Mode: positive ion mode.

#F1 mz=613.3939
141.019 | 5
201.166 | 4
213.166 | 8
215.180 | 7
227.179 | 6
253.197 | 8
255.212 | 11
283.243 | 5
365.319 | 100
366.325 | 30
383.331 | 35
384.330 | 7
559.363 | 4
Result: C33H57O10+; most likely C33H56O10 as [M+H]+. No structure assigned. Some main peaks are unassigned, so the spectrum may be mixed. Observed at 5.2 min.

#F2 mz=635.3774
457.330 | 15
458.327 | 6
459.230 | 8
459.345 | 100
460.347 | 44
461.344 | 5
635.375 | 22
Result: C33H56NaO10+; most likely C33H56O10 as [M+Na]+. No structure assigned. Class: Steroids and steroid derivatives. (p = 0.90). Observed at 5.2 min.
Candidates for C33H56O10 [M+Na]+, with the chance of each: cholestane-3,7,12,25-tetrol-3-glucuronide, CC(CCCC(C)(C)O)C1CCC2C3C(O)CC4CC(OC5OC(C(=O)O)C(O)C(O)C5O)CCC4(C)C3CC(O)C12C (0.17) | CC(C)CC(CC(C)C1CCC2C3C(O)CC4CC(O)CCC4(C)C3CC(O)C12C)OC1OC(C(=O)O)C(O)C(O)C1O (0.03) | something else (0.80)
Peak assignments: m/z 459.345 C27H48NaO4+ | m/z 635.375 C33H56NaO10+ (precursor)

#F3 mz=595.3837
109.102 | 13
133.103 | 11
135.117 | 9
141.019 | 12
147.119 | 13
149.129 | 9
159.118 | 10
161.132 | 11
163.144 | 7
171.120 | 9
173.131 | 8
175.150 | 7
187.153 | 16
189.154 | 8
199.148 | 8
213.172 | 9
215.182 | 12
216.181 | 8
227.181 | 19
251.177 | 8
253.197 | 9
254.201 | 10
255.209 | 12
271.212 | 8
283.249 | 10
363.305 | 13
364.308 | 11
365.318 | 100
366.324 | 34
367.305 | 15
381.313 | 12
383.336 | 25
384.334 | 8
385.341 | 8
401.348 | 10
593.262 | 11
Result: Best ion formula, uncertain: C33H55O9+. Class: Steroids and steroid derivatives. (p = 0.82). Observed at 5.2 min.
Peak assignments: m/z 109.102 C8H13+ | m/z 135.117 C10H15+ | m/z 141.019 C6H5O4+ | m/z 159.118 C12H15+ | m/z 161.132 C12H17+ | m/z 173.131 C13H17+ | m/z 199.148 C15H19+ | m/z 227.181 C17H23+ | m/z 251.177 C19H23+ | m/z 255.209 C19H27+ | m/z 365.318 C27H41+ | m/z 381.313 C27H41O+

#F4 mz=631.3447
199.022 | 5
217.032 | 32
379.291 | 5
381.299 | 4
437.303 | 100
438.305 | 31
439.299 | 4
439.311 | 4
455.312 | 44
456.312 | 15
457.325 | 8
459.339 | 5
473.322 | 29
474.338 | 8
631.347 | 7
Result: C33H52NaO10+; most likely C33H52O10 as [M+Na]+. No structure assigned. Class: Steroids and steroid derivatives. (p = 0.82). Observed at 5.3 min.
Peak assignments: m/z 455.312 C27H44NaO4+ | m/z 457.325 C27H46NaO4+ | m/z 631.347 C33H52NaO10+ (precursor)

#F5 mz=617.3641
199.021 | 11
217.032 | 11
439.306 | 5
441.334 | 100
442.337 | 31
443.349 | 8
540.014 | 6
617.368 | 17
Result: C33H54NaO9+; most likely C33H54O9 as [M+Na]+. No structure assigned. Class: Steroids and steroid derivatives. A better scan would help confirm this. (p = 0.91). Observed at 5.4 min.
Peak assignments: m/z 199.021 C6H8NaO6+ | m/z 217.032 C6H10NaO7+ | m/z 441.334 C27H46NaO3+ | m/z 617.368 C33H54NaO9+ (precursor)

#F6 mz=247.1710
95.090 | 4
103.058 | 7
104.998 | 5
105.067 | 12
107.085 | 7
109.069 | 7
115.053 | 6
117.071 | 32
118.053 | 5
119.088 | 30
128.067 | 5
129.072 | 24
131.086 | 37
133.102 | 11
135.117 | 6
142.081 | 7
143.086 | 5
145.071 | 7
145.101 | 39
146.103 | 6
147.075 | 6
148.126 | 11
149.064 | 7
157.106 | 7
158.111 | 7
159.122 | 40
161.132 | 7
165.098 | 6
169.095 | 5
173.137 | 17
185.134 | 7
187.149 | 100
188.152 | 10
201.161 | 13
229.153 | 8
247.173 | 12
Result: Best ion formula, uncertain: C16H23O2+. Possibly formed in the source. (p = 0.74). Observed at 5.5 min.
Peak assignments: m/z 107.085 C8H11+ | m/z 115.053 C9H7+ | m/z 131.086 C10H11+ | m/z 133.102 C10H13+ | m/z 135.117 C10H15+ | m/z 143.086 C11H11+ | m/z 145.101 C11H13+ | m/z 161.132 C12H17+ (loss of C4H6O2) | m/z 187.149 C14H19+ (loss of C2H4O2)

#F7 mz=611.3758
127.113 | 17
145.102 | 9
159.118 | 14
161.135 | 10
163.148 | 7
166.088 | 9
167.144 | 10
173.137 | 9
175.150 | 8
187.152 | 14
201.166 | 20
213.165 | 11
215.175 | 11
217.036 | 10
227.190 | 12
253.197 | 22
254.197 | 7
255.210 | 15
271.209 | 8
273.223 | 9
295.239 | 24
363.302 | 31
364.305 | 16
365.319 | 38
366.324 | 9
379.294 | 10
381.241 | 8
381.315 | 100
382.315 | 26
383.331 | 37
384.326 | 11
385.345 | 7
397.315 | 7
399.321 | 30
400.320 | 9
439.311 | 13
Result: Best ion formula, uncertain: C33H55O10+. A better scan would help confirm this. (p = 0.80). Observed at 5.5 min.
Peak assignments: m/z 127.113 C8H15O+ | m/z 145.102 C11H13+ | m/z 159.118 C12H15+ | m/z 163.148 C12H19+ | m/z 167.144 C11H19O+ | m/z 213.165 C16H21+ | m/z 253.197 C19H25+ | m/z 255.210 C19H27+ | m/z 273.223 C19H29O+ | m/z 295.239 C22H31+ | m/z 365.319 C27H41+ | m/z 381.315 C27H41O+ | m/z 383.331 C27H43O+ | m/z 385.345 C27H45O+

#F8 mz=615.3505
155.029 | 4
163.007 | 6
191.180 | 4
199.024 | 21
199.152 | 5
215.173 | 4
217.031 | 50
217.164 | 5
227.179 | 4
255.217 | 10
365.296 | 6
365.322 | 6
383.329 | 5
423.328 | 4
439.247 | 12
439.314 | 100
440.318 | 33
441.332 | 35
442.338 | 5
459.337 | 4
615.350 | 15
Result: Best ion formula, uncertain: C33H52NaO9+. This ion alone may not settle the call. (p = 0.75). Observed at 5.6 min.
Peak assignments: m/z 191.180 C14H23+ | m/z 199.024 C8H7O6+ | m/z 217.031 C6H10NaO7+ | m/z 227.179 C17H23+ | m/z 365.322 C27H41+ | m/z 439.247 C25H36NaO5+ | m/z 439.314 C27H44NaO3+ | m/z 615.350 C33H52NaO9+ (precursor)

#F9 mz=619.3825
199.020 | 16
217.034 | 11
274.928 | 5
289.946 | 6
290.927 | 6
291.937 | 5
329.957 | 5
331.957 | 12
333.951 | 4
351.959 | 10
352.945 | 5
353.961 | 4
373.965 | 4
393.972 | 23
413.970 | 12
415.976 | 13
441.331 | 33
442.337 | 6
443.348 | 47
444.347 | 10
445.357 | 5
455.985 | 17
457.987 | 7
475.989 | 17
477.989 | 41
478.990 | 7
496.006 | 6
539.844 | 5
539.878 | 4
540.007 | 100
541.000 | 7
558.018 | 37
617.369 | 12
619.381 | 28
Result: Best ion formula, uncertain: C33H56NaO9+. Some main peaks are unassigned, so the spectrum may be mixed. Observed at 5.7 min.

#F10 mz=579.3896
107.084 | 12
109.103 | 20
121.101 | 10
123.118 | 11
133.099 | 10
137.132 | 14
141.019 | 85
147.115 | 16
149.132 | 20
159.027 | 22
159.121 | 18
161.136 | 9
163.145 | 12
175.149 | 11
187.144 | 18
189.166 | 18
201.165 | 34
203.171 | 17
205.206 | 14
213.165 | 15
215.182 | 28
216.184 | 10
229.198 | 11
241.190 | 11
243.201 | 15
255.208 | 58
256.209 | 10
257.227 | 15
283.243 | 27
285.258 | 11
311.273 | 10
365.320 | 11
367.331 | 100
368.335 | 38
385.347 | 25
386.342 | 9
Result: Composition C33H55O8+; not identified further. Observed at 5.8 min.

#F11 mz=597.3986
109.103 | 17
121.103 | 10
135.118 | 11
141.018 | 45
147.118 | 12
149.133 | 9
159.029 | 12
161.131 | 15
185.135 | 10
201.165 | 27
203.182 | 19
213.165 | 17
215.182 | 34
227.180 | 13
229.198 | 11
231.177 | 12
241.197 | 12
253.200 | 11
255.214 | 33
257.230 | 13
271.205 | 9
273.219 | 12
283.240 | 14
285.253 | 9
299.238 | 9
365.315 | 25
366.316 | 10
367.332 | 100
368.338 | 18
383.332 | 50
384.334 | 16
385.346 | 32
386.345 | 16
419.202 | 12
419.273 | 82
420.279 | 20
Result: Composition C33H57O9+; not identified further. A better scan would help confirm this. Observed at 5.8 min.

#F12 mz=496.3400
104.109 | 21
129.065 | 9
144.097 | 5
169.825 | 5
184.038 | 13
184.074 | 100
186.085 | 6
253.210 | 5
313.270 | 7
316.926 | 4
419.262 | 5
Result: Composition C24H51NO7P+; not identified further. Class: Glycerophospholipids. A better scan would help confirm this. (p = 0.98). Observed at 5.9 min.
Peak assignments: m/z 313.270 C19H37O3+

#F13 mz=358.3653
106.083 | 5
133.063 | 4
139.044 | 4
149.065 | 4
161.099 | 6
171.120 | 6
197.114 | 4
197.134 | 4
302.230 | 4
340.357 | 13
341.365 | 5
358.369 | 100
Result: Best ion formula, uncertain: C22H48NO2+. Observed at 6.1 min.

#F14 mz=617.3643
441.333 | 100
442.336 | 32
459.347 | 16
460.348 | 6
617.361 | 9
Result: C33H54NaO9+; most likely C33H54O9 as [M+Na]+. No structure assigned. Class: Steroids and steroid derivatives. A better scan would help confirm this. (p = 0.81). Observed at 6.2 min.
Peak assignments: m/z 441.333 C27H46NaO3+ | m/z 617.361 C33H54NaO9+ (precursor)

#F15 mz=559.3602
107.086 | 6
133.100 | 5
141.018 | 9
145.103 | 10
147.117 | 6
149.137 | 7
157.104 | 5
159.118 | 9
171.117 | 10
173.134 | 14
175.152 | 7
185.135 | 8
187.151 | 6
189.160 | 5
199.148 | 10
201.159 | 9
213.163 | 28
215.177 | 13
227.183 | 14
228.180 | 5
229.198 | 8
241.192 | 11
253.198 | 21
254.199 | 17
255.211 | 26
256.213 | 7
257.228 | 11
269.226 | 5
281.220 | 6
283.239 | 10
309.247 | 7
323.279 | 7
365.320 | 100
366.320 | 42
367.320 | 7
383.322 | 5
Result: Best ion formula, uncertain: C33H51O7+. Class: Steroids and steroid derivatives. (p = 0.87). Observed at 6.2 min.
Peak assignments: m/z 107.086 C8H11+ | m/z 133.100 C10H13+ | m/z 141.018 C6H5O4+ | m/z 145.103 C11H13+ | m/z 147.117 C11H15+ | m/z 159.118 C12H15+ | m/z 171.117 C13H15+ | m/z 173.134 C13H17+ | m/z 199.148 C15H19+ | m/z 213.163 C16H21+ | m/z 215.177 C16H23+ | m/z 255.211 C19H27+ | m/z 257.228 C19H29+ | m/z 269.226 C20H29+ | m/z 365.320 C27H41+ | m/z 367.320 C23H43O3+

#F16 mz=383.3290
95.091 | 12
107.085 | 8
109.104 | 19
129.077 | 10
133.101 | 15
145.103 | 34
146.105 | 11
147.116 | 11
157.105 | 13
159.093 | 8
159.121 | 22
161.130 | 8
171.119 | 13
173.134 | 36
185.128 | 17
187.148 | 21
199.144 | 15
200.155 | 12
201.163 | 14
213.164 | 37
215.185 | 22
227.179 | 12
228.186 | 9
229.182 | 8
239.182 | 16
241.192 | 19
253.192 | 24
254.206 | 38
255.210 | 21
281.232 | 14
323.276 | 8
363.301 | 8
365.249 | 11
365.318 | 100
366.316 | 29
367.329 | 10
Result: Composition C27H43O+; not identified further. Observed at 6.2 min.

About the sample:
Source given for the study: animalia
Acquired on: maXis
Preparation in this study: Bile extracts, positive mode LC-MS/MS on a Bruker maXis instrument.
Material: bile
Method: positive mode LC-MS/MS, maXis
Study: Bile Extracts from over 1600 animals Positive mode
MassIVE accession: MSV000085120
